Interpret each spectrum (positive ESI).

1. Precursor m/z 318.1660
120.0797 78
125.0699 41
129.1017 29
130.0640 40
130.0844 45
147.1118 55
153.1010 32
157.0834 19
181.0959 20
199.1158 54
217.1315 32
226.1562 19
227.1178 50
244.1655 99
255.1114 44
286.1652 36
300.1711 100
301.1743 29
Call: Tentative composition C13H24N3O6+. Confidence 0.60. Eluted at 195 s.
Peak assignments: 244.1655: C11H22N3O3+ (loss of C2H2O3); 181.0959: C9H13N2O2+; 157.0834: C8H13O3+; 153.1010: C8H13N2O+; 147.1118: C6H15N2O2+; 130.0844: C6H12NO2+; 130.0640: C9H8N+; 129.1017: C6H13N2O+; 125.0699: C6H9N2O+; 120.0797: C8H10N+

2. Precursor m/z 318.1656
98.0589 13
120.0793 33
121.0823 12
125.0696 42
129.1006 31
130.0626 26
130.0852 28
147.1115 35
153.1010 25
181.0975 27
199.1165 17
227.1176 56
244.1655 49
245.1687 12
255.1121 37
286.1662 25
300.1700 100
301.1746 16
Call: Tentative composition C13H24N3O6+. Confidence 0.60. Eluted at 197 s.
Peak assignments: 244.1655: C11H22N3O3+ (loss of C2H2O3); 181.0975: C9H13N2O2+; 153.1010: C8H13N2O+; 147.1115: C6H15N2O2+; 130.0852: C6H12NO2+; 130.0626: C9H8N+; 129.1006: C6H13N2O+; 125.0696: C6H9N2O+; 120.0793: C8H10N+; 98.0589: C5H8NO+

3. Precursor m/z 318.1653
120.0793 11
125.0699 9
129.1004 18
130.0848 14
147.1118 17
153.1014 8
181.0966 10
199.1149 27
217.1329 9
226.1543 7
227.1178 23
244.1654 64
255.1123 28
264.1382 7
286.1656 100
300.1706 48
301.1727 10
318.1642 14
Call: Tentative composition C13H24N3O6+. This spectrum alone may not be enough to confirm it. Eluted at 200 s.

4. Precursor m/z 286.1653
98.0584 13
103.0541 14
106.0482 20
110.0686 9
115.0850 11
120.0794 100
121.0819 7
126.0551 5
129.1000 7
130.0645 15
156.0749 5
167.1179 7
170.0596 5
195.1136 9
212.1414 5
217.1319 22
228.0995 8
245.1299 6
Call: Formula candidates: C15H20N5O+ 0.30. Fragments with one fitting formula: 167.1179 C9H15N2O+, 115.0850 C5H11N2O+, 106.0482 C3H8NO3+. Eluted at 201 s.

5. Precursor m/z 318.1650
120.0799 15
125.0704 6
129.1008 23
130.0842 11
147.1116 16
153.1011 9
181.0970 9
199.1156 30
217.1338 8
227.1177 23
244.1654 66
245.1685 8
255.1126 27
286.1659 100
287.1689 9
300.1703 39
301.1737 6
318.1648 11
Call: Tentative composition C13H24N3O6+. This spectrum alone may not be enough to confirm it. Eluted at 206 s.

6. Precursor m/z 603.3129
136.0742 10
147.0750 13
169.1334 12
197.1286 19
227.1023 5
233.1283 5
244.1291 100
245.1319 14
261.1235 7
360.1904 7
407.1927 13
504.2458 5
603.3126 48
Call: Likely CC(C)C(N)C(=O)N1CCCC1C(=O)NC(Cc1ccc(O)cc1)C(=O)N1CCCC1C(=O)NC(CCC(N)=O)C(=O)O or a close isomer (C29H42N6O8, [M+H]+). Likely class: Polypeptides. Confidence 0.78. Eluted at 217 s.
Peak assignments: 603.3126: C29H43N6O8+ precursor; 504.2458: C24H34N5O7+ (loss of C5H9NO); 169.1334: C9H17N2O+; 147.0750: C5H11N2O3+; 136.0742: C8H10NO+
Possible structures for C29H42N6O8 [M+H]+ (probability): CC(C)C(N)C(=O)N1CCCC1C(=O)NC(Cc1ccc(O)cc1)C(=O)N1CCCC1C(=O)NC(CCC(N)=O)C(=O)O: 0.78; none of these: 0.22

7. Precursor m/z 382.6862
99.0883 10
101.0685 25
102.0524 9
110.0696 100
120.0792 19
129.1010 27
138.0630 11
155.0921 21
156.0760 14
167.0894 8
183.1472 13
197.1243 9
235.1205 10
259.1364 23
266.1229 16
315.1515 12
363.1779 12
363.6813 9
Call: Fragments with one fitting formula: 102.0524 C4H8NO2+, 101.0685 C4H9N2O+. Eluted at 223 s.

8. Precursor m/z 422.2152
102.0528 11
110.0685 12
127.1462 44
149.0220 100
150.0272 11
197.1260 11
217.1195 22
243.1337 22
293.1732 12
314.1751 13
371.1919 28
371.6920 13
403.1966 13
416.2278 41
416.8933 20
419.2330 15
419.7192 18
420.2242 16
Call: Neutral losses: C5H7NO3 to 293.1732. Fragments with one fitting formula: 127.1462 C9H19+, 102.0528 C4H8NO2+. Eluted at 225 s.

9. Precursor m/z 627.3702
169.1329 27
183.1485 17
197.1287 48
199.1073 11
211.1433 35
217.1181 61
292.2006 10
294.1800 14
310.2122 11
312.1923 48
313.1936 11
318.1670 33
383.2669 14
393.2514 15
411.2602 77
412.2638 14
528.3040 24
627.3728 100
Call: Tentatively CCC(C)C(NC(=O)C1CCCN1C(=O)C(N)C(C)C)C(=O)NC(C(=O)N1CCCC1C(=O)NC(C(=O)O)C(C)O)C(C)O or a related isomer (C29H50N6O9, [M+H]+). Likely class: Polypeptides. Confidence 0.52. Eluted at 227 s.
Peak assignments: 411.2602: C20H35N4O5+; 393.2514: C18H37N2O7+; 383.2669: C24H35N2O2+; 211.1433: C11H19N2O2+; 199.1073: C9H15N2O3+; 183.1485: C10H19N2O+; 169.1329: C9H17N2O+
Possible structures for C29H50N6O9 [M+H]+ (probability): CCC(C)C(NC(=O)C1CCCN1C(=O)C(N)C(C)C)C(=O)NC(C(=O)N1CCCC1C(=O)NC(C(=O)O)C(C)O)C(C)O: 0.38; CC(C)CC(NC(=O)C1CCCN1C(=O)C(N)C(C)C)C(=O)NC(C(=O)N1CCCC1C(=O)NC(C(=O)O)C(C)O)C(C)O (in silico): 0.04; none of these: 0.58

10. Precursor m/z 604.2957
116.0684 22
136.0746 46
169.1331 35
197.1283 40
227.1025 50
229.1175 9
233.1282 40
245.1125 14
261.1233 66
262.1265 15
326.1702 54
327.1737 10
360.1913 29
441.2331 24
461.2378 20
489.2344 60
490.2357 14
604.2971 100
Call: Likely beta-casochemotide-1, CC(C)C(NC(=O)C1CCCN1C(=O)C(N)Cc1ccc(O)cc1)C(=O)NC(CCC(=O)O)C(=O)N1CCCC1C(=O)O or a close isomer (C29H41N5O9, [M+H]+). Likely class: Polypeptides. Confidence 0.74. Eluted at 234 s.
Peak assignments: 604.2971: C29H42N5O9+ precursor; 489.2344: C24H33N4O7+; 197.1283: C10H17N2O2+; 169.1331: C9H17N2O+; 136.0746: C8H10NO+; 116.0684: C5H10NO2+
Possible structures for C29H41N5O9 [M+H]+ (probability): beta-casochemotide-1, CC(C)C(NC(=O)C1CCCN1C(=O)C(N)Cc1ccc(O)cc1)C(=O)NC(CCC(=O)O)C(=O)N1CCCC1C(=O)O: 0.74; none of these: 0.26

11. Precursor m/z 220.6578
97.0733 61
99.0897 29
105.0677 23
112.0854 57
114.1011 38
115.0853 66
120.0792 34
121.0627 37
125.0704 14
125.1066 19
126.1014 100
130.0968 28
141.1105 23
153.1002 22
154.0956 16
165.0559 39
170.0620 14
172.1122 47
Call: Unknown. Eluted at 273 s.

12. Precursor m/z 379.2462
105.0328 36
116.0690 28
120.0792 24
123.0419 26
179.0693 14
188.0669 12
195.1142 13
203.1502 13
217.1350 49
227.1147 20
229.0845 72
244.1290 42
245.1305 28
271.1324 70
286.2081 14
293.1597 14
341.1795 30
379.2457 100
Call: Fragments with one fitting formula: 116.0690 C5H10NO2+. Eluted at 388 s.

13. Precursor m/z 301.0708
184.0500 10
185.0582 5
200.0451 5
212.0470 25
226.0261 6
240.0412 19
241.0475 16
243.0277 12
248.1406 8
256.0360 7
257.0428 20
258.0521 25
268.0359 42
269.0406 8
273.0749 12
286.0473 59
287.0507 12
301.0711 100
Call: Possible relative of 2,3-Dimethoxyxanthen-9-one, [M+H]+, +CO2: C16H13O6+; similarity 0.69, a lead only. Formula candidates: C16H13O6+ 0.58. Top candidate: [M+H]+ of C16H12O6. If C16H13O6+: assigned ions: 273.0749 C15H13O5+, 257.0428 C14H9O5+, 243.0277 C13H7O5+, 241.0475 C14H9O4+, 185.0582 C12H9O2+. Neutral losses: CO to 273.0749, C2H4O2 to 241.0475. Eluted at 467 s.

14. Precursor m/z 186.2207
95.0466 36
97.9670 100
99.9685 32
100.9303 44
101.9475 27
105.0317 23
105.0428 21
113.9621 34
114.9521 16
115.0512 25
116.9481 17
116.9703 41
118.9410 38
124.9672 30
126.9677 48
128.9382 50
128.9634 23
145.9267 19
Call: Tentative composition C12H28N+. Much of the strong signal is not assigned to this ion. Eluted at 501 s.

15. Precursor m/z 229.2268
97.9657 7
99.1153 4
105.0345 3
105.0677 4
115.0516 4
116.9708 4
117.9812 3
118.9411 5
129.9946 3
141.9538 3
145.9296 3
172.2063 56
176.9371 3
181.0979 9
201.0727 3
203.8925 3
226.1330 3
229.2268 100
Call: C13H29N2O+; most likely C13H28N2O as [M+H]+. No structure assigned. This scan alone may not settle the call. Confidence 0.89. Eluted at 580 s.
Peak assignments: 229.2268: C13H29N2O+ precursor; 172.2063: C11H26N+ (loss of C2H3NO); 105.0677: C8H9+; 99.1153: C7H15+
Possible structures for C13H28N2O [M+H]+ (probability): 2-amino-N-undecylacetamide, CCCCCCCCCCCNC(=O)CN: 0.39; none of these: 0.61

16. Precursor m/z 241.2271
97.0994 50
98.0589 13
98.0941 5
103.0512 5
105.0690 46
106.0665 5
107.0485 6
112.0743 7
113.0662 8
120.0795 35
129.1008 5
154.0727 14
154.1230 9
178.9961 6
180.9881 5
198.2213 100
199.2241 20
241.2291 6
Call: Formula candidates: C14H29N2O+ 0.48. Neutral losses: HNCO to 198.2213. Fragments with one fitting formula: 154.1230 C9H16NO+, 98.0941 C6H12N+, 97.0994 C7H13+. Eluted at 584 s.

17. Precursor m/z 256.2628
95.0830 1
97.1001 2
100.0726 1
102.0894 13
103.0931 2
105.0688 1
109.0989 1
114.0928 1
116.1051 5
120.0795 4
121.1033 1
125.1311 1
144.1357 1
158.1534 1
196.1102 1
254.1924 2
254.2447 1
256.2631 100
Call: C16H34NO+; most likely C16H33NO as [M+H]+. No structure assigned. Likely class: Fatty Acyls. Confidence 0.94. Eluted at 729 s.
Peak assignments: 256.2631: C16H34NO+ precursor; 158.1534: C9H20NO+ (loss of C7H14); 144.1357: C8H18NO+; 125.1311: C9H17+; 116.1051: C6H14NO+; 109.0989: C8H13+; 102.0894: C5H12NO+; 97.1001: C7H13+; 95.0830: C7H11+
Possible structures for C16H33NO [M+H]+ (probability): Palmitamide, CCCCCCCCCCCCCCCC(N)=O: 0.10; N,N-dimethyltetradecanamide, CCCCCCCCCCCCCC(=O)N(C)C: 0.05; N-methylpentadecanamide, CCCCCCCCCCCCCCC(=O)NC: 0.04; none of these: 0.81

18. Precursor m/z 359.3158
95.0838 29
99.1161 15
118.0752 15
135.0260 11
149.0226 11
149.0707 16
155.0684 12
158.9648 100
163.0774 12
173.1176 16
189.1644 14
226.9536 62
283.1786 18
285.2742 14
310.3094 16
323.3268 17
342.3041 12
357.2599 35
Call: The ion is C21H43O4+. This scan alone may not settle the call. Much of the strong signal is not assigned to this ion. Eluted at 813 s.

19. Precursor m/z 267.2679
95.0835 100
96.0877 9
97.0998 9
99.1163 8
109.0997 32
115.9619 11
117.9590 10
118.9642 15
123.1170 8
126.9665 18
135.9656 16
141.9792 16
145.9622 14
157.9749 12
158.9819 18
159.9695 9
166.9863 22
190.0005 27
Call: Tentative composition C18H35O+. This scan alone may not settle the call. Much of the strong signal is not assigned to this ion. Eluted at 819 s.

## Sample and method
Source: Photorhabdus
MS platform: impact
Study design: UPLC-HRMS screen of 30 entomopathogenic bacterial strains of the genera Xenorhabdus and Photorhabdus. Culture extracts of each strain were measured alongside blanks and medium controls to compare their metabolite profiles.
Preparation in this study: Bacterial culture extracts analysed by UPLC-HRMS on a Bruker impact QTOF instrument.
Study: Xenorhabdus Photorhabdus GoetheUni
